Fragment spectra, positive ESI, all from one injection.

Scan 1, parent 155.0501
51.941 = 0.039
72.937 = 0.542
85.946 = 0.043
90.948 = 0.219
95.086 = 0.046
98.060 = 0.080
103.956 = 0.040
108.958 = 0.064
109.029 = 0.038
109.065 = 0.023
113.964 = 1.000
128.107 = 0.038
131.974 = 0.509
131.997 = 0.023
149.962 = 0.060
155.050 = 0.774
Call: Ion formula C6H12NaOS+; adduct and structure open. Another ion of the same compound would help confirm this. Some main peaks are unassigned, so the spectrum may be mixed. It comes off at 1.4 min.

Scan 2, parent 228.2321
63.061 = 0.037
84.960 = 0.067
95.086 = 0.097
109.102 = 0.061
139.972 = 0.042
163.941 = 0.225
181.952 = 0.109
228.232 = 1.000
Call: Ion formula probably C14H30NO+. This scan alone may not settle the call. It comes off at 1.4 min.

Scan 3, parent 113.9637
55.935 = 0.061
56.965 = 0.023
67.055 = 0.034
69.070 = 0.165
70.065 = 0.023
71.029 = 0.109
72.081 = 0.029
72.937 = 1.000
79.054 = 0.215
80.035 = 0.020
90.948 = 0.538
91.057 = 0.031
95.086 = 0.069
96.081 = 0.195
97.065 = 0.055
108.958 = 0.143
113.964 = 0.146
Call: Probably not a sample metabolite as such: iron adduct ion, FeC2H4NO+. It comes off at 1.4 min.

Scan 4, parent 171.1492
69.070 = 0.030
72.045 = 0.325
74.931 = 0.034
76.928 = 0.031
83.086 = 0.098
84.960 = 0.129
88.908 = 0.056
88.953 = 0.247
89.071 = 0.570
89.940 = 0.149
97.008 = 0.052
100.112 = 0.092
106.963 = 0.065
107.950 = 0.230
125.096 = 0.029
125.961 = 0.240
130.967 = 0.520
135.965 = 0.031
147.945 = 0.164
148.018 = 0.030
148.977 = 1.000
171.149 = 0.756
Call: Ion formula probably C9H19N2O+. Some main peaks are unassigned, so the spectrum may be mixed. It comes off at 1.4 min.

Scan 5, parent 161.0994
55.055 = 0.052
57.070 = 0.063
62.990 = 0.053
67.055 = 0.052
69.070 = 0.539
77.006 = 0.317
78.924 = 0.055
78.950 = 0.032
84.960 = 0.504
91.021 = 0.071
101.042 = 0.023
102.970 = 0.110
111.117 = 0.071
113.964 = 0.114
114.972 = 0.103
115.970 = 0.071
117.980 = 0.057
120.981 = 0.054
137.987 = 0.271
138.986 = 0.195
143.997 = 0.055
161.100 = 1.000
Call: C8H17OS+; most likely C8H16OS as [M+H]+. No structure assigned. It comes off at 1.4 min.

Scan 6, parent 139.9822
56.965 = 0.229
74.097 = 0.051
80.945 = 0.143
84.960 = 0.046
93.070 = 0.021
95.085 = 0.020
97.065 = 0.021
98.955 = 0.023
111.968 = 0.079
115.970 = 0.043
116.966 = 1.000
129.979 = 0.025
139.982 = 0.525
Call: Likely inorganic or metal-containing ion. It comes off at 1.5 min.

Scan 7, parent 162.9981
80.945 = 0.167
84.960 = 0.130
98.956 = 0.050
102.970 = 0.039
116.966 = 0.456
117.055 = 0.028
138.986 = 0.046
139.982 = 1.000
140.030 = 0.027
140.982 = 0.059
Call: Likely inorganic or metal-containing ion. It comes off at 1.5 min.

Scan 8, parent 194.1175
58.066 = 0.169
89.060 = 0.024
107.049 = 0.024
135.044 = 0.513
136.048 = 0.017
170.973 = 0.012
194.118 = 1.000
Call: C11H16NO2+; most likely C11H16NO2 as [M]+. No structure assigned. It comes off at 1.5 min.
Peak formulas, by exact mass: 194.118 = C11H16NO2+ (precursor); 135.044 = C8H7O2+; 107.049 = C7H7O+; 58.066 = C3H8N+
Possible structures for C11H16NO2 [M]+ (probability): (4-carboxyphenyl)methyl-trimethylazanium, C[N+](C)(C)Cc1ccc(C(=O)O)cc1: 57%; (3-carboxyphenyl)methyl-trimethylazanium, C[N+](C)(C)Cc1cccc(C(=O)O)c1: 6%; other: 37%

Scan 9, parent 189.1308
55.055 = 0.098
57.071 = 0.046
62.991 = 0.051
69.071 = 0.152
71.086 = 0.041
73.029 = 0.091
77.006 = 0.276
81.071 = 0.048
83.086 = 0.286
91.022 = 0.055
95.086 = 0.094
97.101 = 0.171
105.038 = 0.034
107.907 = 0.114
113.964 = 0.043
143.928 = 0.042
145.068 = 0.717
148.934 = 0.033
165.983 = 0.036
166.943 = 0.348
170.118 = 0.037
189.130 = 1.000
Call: C10H21OS+; most likely C10H20OS as [M+H]+. No structure assigned. It comes off at 1.5 min.
Peak formulas, by exact mass: 189.130 = C10H21OS+ (precursor); 145.068 = C7H13OS+; 105.038 = C4H9OS+; 97.101 = C7H13+; 95.086 = C7H11+; 91.022 = C3H7OS+; 83.086 = C6H11+; 81.071 = C6H9+; 77.006 = C2H5OS+; 71.086 = C5H11+; 69.071 = C5H9+; 62.991 = CH3OS+; 57.071 = C4H9+; 55.055 = C4H7+

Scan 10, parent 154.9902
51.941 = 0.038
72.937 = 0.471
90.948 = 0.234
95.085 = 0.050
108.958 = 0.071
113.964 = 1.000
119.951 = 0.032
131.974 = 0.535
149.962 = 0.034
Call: Likely inorganic or metal-containing ion. It comes off at 1.5 min.

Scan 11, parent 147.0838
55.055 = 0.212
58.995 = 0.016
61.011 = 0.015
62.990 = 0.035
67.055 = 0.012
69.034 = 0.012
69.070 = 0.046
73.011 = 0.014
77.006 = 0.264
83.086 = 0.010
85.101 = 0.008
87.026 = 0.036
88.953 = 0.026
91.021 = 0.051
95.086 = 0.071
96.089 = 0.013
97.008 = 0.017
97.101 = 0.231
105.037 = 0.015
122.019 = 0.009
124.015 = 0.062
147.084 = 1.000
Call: C7H15OS+; most likely C7H14OS as [M+H]+. No structure assigned. It comes off at 1.5 min.
Peak formulas, by exact mass: 147.084 = C7H15OS+ (precursor); 105.037 = C4H9OS+; 97.101 = C7H13+; 95.086 = C7H11+; 91.021 = C3H7OS+; 87.026 = C4H7S+; 77.006 = C2H5OS+; 73.011 = C3H5S+; 69.070 = C5H9+; 69.034 = C4H5O+; 67.055 = C5H7+; 62.990 = CH3OS+; 61.011 = C2H5S+; 58.995 = C2H3S+; 55.055 = C4H7+

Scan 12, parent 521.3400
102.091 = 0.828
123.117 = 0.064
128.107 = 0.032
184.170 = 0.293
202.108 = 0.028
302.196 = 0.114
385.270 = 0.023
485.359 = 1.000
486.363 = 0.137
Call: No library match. No confident formula. Fragments with one fitting formula: 123.117 C9H15+, 102.091 C5H12NO+. It comes off at 1.5 min.

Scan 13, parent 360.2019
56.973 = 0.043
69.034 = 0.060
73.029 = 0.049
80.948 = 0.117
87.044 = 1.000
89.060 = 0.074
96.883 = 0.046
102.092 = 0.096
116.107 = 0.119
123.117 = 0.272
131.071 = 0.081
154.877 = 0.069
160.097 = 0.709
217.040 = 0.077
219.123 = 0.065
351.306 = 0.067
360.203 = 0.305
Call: Ion formula probably C17H30NO7+. It comes off at 1.6 min.
Peak formulas, by exact mass: 360.203 = C17H30NO7+ (precursor); 219.123 = C10H19O5+; 160.097 = C7H14NO3+; 131.071 = C6H11O3+; 123.117 = C9H15+; 116.107 = C6H14NO+; 102.092 = C5H12NO+; 89.060 = C4H9O2+; 87.044 = C4H7O2+; 73.029 = C3H5O2+; 69.034 = C4H5O+
Possible structures for C17H29NO7 [M+H]+ (probability): C=C(COC(=O)CCCO)N(C(=O)OC(C)(C)C)C(=O)OC(C)(C)C: 30%; other: 70%

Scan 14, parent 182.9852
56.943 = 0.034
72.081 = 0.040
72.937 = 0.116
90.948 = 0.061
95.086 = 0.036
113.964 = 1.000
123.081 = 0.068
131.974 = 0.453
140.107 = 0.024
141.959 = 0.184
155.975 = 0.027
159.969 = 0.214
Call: Likely inorganic or metal-containing ion. It comes off at 1.6 min.

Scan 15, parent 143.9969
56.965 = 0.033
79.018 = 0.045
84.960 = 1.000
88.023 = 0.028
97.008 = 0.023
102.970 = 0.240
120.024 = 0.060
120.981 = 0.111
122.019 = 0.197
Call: Likely inorganic or metal-containing ion. It comes off at 1.6 min.

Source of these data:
Source given for the study: environmental samples
Mass spectrometer: Q Exactive
Preparation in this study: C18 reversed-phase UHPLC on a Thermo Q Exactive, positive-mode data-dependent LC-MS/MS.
This injection: method: C18 reversed-phase UHPLC, Q Exactive, positive mode
Study: EMP 500 Metabolomics
Tags: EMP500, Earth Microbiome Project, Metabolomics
